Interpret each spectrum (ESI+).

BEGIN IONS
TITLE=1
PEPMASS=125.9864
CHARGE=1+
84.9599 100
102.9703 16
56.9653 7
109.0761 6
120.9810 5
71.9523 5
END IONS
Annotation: Reads as calcium adduct ion (CaC3H4NO2+). Elutes at 1.6 min.

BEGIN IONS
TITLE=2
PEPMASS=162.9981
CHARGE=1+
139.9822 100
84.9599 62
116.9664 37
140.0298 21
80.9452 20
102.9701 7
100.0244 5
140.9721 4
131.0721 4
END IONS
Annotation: Likely inorganic or metal-containing ion. Elutes at 1.6 min.

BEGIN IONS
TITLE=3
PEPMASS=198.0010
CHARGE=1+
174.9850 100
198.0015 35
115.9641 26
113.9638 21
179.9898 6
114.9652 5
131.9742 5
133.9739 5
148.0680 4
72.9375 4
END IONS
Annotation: Likely inorganic or metal-containing ion. Elutes at 1.6 min.

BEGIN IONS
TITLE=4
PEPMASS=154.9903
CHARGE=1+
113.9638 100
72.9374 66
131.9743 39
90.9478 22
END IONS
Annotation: Likely inorganic or metal-containing ion. Elutes at 1.7 min.

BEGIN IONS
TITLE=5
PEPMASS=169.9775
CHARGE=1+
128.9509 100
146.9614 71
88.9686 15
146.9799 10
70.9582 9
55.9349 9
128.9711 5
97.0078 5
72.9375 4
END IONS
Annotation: Likely inorganic or metal-containing ion. Elutes at 1.7 min.

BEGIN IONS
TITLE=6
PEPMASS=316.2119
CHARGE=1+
116.1071 100 C6H14NO+
316.2121 76 C16H30NO5+ (precursor)
123.1167 35 C9H15+
76.0760 7 C3H10NO+
278.7754 7
67.9435 5
END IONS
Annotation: Tentative composition C16H30NO5+. Elutes at 1.7 min.
Possible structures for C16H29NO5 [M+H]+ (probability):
CCCON1C(C)(C)CC(OC(=O)CCC(=O)O)CC1(C)C, p=0.13
other, p=0.87

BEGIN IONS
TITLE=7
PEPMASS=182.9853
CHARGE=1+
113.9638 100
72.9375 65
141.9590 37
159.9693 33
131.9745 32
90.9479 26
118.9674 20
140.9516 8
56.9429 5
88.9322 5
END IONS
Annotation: Likely inorganic or metal-containing ion. Elutes at 1.8 min.

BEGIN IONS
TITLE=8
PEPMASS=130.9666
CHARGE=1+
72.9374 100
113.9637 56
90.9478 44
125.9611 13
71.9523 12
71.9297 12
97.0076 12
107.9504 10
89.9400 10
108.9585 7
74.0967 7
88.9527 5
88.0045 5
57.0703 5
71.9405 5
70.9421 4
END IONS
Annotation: Likely inorganic or metal-containing ion. Elutes at 1.8 min.

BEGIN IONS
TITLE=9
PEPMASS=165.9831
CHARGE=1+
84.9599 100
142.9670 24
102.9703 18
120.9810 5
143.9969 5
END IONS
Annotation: Likely inorganic or metal-containing ion. Elutes at 2.1 min.

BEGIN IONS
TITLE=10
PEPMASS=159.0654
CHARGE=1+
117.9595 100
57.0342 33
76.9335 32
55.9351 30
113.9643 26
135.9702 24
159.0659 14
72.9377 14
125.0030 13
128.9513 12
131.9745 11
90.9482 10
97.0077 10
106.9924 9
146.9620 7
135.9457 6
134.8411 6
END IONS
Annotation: Tentative composition C7H11O4+. This scan alone may not settle the call. Much of the strong signal is not assigned to this ion. Elutes at 2.1 min.

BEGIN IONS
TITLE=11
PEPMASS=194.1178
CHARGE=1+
194.1177 100 C11H16NO2+ (precursor)
135.0441 63 C8H7O2+ (C3H9N lost)
58.0656 20 C3H8N+
71.9522 18
111.9685 8
112.9787 5
130.9884 5
129.9791 3
107.0492 3 C7H7O+ (C4H9NO lost)
END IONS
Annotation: C11H16NO2+; most likely C11H16NO2 as [M]+. No structure assigned. Elutes at 2.1 min.
Possible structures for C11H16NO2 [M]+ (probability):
(4-carboxyphenyl)methyl-trimethylazanium, C[N+](C)(C)Cc1ccc(C(=O)O)cc1, p=0.48
(3-carboxyphenyl)methyl-trimethylazanium, C[N+](C)(C)Cc1cccc(C(=O)O)c1, p=0.03
other, p=0.49

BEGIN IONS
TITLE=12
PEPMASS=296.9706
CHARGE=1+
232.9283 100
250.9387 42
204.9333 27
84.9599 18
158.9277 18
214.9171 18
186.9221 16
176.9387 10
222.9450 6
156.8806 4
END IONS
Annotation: Likely inorganic or metal-containing ion. Elutes at 2.1 min.

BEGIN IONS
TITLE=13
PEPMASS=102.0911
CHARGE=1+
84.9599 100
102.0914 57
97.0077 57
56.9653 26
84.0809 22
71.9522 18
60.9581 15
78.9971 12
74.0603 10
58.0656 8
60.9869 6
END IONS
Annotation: Ion formula C5H12NO+; adduct and structure open. Much of the strong signal is not assigned to this ion. Elutes at 2.1 min.

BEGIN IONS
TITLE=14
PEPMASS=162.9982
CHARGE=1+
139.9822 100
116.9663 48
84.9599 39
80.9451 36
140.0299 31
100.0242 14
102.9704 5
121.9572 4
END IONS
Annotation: Likely inorganic or metal-containing ion. Elutes at 2.1 min.

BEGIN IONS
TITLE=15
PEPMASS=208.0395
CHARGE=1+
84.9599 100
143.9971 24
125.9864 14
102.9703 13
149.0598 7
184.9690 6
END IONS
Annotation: Likely inorganic or metal-containing ion. Elutes at 2.1 min.

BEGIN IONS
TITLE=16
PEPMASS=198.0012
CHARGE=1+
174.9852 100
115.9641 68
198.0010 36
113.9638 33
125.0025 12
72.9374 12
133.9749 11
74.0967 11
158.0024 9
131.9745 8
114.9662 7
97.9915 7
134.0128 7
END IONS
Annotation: Likely inorganic or metal-containing ion. Elutes at 2.2 min.

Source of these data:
MS platform: Q Exactive
Run type: standard
Method: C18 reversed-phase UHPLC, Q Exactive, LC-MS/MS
Material: Sigma chemical standard mixture
Data set: ONR - Primary - Standards
MassIVE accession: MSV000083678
